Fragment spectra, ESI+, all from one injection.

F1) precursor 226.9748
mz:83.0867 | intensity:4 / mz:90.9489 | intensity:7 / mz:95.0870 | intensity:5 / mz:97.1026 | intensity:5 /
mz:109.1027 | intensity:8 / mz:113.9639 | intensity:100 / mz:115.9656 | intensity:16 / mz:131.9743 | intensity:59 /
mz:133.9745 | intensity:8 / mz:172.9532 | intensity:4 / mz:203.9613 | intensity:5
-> Reads as inorganic or metal-containing ion. Observed at 0.2 min.

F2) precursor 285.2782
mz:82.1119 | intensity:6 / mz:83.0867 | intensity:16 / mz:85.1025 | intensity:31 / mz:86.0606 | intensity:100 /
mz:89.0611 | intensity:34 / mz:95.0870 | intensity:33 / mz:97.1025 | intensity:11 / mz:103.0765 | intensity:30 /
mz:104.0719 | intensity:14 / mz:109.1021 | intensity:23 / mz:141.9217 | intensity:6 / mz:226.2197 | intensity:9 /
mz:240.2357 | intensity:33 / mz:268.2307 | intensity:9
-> No formula scored well. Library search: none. Observed at 0.3 min.

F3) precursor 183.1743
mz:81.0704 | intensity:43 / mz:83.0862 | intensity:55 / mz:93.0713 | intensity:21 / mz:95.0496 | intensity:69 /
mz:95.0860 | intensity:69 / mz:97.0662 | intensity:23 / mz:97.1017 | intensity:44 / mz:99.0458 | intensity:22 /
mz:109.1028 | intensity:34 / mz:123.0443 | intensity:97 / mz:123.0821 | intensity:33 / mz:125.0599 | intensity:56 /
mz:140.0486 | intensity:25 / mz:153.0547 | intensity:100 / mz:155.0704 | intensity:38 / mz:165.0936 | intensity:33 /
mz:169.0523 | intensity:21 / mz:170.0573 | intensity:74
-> C12H23O+; most likely C12H22O as [M+H]+. No structure assigned. Some main peaks are unassigned, so the spectrum may be mixed. Observed at 0.3 min.

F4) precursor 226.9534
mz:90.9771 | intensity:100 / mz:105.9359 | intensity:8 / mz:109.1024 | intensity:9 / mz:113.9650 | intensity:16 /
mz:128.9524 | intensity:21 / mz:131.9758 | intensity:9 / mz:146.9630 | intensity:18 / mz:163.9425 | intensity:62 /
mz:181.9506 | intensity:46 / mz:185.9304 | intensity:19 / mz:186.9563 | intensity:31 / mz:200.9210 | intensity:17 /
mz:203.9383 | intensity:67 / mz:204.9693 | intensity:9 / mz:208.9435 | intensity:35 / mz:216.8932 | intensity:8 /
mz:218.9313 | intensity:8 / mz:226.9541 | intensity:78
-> Reads as inorganic or metal-containing ion. Observed at 0.6 min.

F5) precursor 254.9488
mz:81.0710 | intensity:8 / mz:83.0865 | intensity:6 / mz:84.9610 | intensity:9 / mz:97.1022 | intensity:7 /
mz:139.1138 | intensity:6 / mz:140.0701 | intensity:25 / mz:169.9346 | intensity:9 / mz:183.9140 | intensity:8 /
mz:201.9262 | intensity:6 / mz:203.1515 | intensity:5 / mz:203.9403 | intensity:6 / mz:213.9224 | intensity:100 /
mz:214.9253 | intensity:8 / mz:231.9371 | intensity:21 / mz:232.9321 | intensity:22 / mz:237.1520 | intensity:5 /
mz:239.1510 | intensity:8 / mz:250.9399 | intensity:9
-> Reads as inorganic or metal-containing ion. Observed at 0.6 min.

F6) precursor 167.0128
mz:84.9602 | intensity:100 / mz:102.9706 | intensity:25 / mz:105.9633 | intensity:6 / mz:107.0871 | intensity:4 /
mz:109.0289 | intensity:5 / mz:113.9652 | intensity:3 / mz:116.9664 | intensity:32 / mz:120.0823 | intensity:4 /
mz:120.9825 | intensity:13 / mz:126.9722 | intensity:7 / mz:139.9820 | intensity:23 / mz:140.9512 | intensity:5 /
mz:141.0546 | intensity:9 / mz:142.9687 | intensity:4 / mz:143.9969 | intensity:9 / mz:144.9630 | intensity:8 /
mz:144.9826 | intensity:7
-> Reads as inorganic or metal-containing ion. Observed at 0.6 min.

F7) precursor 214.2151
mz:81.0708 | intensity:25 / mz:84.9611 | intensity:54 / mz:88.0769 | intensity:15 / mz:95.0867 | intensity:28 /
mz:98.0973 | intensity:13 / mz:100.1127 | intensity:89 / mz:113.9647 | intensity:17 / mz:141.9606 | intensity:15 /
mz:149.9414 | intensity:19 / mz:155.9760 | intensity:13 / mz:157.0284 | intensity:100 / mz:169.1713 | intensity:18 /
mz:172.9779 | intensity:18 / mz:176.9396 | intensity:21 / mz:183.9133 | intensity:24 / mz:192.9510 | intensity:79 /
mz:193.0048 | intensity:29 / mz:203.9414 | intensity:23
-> Low-mass fragments fit 169.1713 C10H21N2+. No formula scored well. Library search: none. Observed at 0.6 min.

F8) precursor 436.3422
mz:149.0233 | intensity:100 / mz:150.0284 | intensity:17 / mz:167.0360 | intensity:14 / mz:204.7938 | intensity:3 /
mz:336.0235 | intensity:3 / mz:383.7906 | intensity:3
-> C26H46NO4+; most likely C26H42O4 as [M+NH4]+. No structure assigned. Likely class: Benzene and substituted derivatives. A better scan would help confirm this. Observed at 0.6 min.
Fragment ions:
  149.0233: C8H5O3+
Structure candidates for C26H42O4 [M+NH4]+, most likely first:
  0.10 Dinonyl phthalate, CCCCCCCCCOC(=O)c1ccccc1C(=O)OCCCCCCCCC
  0.05 Octyl decyl phthalate, CCCCCCCCCCOC(=O)c1ccccc1C(=O)OCCCCCCCC
  0.03 1-O-heptyl 2-O-undecyl benzene-1,2-dicarboxylate, CCCCCCCCCCCOC(=O)c1ccccc1C(=O)OCCCCCCC
  0.03 bis(2-ethylheptyl) benzene-1,2-dicarboxylate, CCCCCC(CC)COC(=O)c1ccccc1C(=O)OCC(CC)CCCCC
  0.79 something else

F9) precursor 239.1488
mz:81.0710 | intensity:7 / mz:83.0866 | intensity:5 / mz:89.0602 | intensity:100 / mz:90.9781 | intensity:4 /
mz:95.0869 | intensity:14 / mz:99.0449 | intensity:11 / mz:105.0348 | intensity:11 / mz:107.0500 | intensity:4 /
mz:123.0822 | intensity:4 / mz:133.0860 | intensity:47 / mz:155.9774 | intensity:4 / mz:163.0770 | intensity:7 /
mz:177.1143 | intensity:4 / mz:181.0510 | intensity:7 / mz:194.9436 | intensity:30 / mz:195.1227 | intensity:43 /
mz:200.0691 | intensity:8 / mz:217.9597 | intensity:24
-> Likely pentaethylene glycol, OCCOCCOCCOCCOCCO (C10H22O6, [M+H]+). Likely class: Organooxygen compounds. Observed at 0.7 min.
Fragment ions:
  81.0710: C6H9+
  83.0866: C6H11+
  89.0602: C4H9O2+ (*CCOCCO)
  95.0869: C7H11+
  99.0449: C5H7O2+
  105.0348: C7H5O+
  133.0860: C6H13O3+ (*CCOCCOCCO)
  195.1227: C8H19O5+ (loss of C2H4O)
Structure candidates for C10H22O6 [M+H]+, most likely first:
  0.75 pentaethylene glycol, OCCOCCOCCOCCOCCO
  0.25 something else

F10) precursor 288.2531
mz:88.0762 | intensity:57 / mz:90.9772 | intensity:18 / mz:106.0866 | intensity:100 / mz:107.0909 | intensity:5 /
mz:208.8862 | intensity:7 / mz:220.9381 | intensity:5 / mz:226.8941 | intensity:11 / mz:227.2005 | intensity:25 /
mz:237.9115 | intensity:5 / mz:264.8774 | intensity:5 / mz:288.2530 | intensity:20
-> Likely Lauryl diethanolamide, CCCCCCCCCCCC(=O)N(CCO)CCO or a close isomer (C16H33NO3, [M+H]+). Likely class: Fatty Acyls. Observed at 0.7 min.
Fragment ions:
  88.0762: C4H10NO+
  106.0866: C4H12NO2+
  227.2005: C14H27O2+ (loss of C2H7NO)
  288.2530: C16H34NO3+ precursor
Structure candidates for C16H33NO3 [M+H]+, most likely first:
  0.46 Lauryl diethanolamide, CCCCCCCCCCCC(=O)N(CCO)CCO
  0.54 something else

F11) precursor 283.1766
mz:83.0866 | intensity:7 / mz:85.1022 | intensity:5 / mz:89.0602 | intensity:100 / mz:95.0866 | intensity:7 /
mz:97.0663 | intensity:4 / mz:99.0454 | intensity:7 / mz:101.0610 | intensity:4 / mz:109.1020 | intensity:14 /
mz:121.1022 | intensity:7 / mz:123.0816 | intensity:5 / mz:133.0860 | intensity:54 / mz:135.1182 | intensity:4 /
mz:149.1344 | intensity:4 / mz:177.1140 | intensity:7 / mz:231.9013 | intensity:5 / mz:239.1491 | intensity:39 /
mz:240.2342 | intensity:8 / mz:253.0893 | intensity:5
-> Likely Hexaethylene glycol, OCCOCCOCCOCCOCCOCCO or a close isomer (C12H26O7, [M+H]+). Likely class: Organooxygen compounds. Observed at 0.7 min.
Fragment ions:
  83.0866: C6H11+
  85.1022: C6H13+
  89.0602: C4H9O2+
  95.0866: C7H11+
  99.0454: C5H7O2+
  101.0610: C5H9O2+
  109.1020: C8H13+
  121.1022: C9H13+
  123.0816: C8H11O+
  133.0860: C6H13O3+
  135.1182: C10H15+
  239.1491: C10H23O6+ (loss of C2H4O)
Structure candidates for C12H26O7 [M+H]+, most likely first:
  0.44 Hexaethylene glycol, OCCOCCOCCOCCOCCOCCO
  0.56 something else

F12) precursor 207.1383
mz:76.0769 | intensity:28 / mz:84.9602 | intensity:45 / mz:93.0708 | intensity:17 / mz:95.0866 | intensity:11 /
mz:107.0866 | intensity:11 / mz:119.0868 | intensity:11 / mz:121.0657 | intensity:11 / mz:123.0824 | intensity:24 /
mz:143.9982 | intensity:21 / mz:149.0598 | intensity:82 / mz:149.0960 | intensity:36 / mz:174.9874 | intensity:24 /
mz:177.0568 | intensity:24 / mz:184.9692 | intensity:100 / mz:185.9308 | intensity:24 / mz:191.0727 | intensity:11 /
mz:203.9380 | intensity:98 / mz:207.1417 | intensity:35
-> Tentative composition C13H19O2+. This spectrum alone may not be enough to confirm it. Some main peaks are unassigned, so the spectrum may be mixed. Observed at 0.7 min.

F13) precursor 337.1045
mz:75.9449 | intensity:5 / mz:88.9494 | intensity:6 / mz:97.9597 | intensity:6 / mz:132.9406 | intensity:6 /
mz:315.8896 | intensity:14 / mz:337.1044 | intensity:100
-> Composition C18H18NaO5+; not identified further. This ion alone may not settle the call. Observed at 0.7 min.

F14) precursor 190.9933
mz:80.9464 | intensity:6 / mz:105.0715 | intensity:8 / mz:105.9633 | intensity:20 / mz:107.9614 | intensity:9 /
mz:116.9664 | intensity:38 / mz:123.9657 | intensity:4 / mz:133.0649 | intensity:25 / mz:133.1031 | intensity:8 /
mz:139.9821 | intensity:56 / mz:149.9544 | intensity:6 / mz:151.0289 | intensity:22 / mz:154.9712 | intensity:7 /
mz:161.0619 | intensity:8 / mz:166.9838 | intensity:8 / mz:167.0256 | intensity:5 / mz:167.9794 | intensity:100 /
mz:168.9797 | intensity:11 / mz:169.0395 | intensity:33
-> Reads as inorganic or metal-containing ion. Observed at 0.7 min.

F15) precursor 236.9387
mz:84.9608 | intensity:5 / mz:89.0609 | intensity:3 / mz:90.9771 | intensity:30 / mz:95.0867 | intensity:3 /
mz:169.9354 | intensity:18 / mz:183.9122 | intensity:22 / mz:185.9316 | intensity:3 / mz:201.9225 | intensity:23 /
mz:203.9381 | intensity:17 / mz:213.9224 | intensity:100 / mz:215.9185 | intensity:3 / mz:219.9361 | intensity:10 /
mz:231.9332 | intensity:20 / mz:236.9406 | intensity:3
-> Reads as inorganic or metal-containing ion. Observed at 0.8 min.

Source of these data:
Organism: Homo sapiens
Mass spectrometer: Q Exactive
Preparation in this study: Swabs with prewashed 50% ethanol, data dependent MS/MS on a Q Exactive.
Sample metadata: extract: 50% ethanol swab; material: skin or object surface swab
Study: MS Group 4 Person 4.1 through 4.4
